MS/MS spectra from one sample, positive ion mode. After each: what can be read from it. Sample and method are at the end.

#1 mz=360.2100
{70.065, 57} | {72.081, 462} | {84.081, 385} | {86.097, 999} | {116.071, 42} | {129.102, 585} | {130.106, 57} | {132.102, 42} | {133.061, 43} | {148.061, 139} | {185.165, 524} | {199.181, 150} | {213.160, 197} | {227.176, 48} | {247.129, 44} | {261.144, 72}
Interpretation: [M+H]+ of C16H29N3O6; a weak lead is Leu-Val-Glu, CC(C)CC(N)C(=O)NC(C(=O)NC(CCC(=O)O)C(=O)O)C(C)C or something close to it. Likely class: Polypeptides. Retention 50 s.
Candidates for C16H29N3O6 [M+H]+, with the chance of each: 0.06 Val-Ile-Glu, CCC(C)C(NC(=O)C(N)C(C)C)C(=O)NC(CCC(=O)O)C(=O)O; 0.04 Leu-Val-Glu, CC(C)CC(N)C(=O)NC(C(=O)NC(CCC(=O)O)C(=O)O)C(C)C; 0.04 Ile-Val-Glu, CCC(C)C(N)C(=O)NC(C(=O)NC(CCC(=O)O)C(=O)O)C(C)C; 0.86 not listed
Annotated peaks: 70.065 = C4H8N+; 72.081 = C4H10N+; 84.081 = C5H10N+; 86.097 = C5H12N+; 116.071 = C5H10NO2+; 129.102 = C6H13N2O+; 132.102 = C6H14NO2+; 133.061 = C4H9N2O3+; 148.061 = C5H10NO4+; 185.165 = C10H21N2O+; 199.181 = C11H23N2O+; 213.160 = C11H21N2O2+; 227.176 = C12H23N2O2+; 247.129 = C10H19N2O5+; 261.144 = C11H21N2O5+

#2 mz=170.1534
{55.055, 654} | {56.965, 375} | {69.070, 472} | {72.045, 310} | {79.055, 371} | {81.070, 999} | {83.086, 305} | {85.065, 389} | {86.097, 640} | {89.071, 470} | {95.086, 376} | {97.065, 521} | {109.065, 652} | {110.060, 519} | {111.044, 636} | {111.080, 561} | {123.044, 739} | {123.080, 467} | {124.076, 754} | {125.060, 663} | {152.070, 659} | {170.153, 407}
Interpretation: C10H20NO+; most likely C10H19NO as [M+H]+. No structure assigned. Retention 49 s.

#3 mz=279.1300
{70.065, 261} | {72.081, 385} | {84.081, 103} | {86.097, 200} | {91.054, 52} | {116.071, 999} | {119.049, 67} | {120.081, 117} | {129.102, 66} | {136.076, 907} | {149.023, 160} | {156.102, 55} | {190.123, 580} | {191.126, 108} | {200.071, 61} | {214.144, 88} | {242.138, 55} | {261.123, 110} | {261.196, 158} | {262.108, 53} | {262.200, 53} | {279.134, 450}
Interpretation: By mass alone: 120.081 C8H10N+, 116.071 C5H10NO2+, 91.054 C7H7+, 86.097 C5H12N+, 84.081 C5H10N+, 72.081 C4H10N+, 70.065 C4H8N+. Possible markers: 86.097 (leucine or isoleucine immonium), 70.065 (proline immonium). Retention 50 s.

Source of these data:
Source: Homo sapiens
Mass spectrometer: Q Exactive
Study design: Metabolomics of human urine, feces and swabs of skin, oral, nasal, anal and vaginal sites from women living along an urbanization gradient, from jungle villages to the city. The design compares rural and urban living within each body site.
Run details: clinical group: healthy; material: feces; method: C18 positive ESI, Q Exactive; extract: ethanol-water (9:1)
Data set: Amerindians UrbanizationGradient
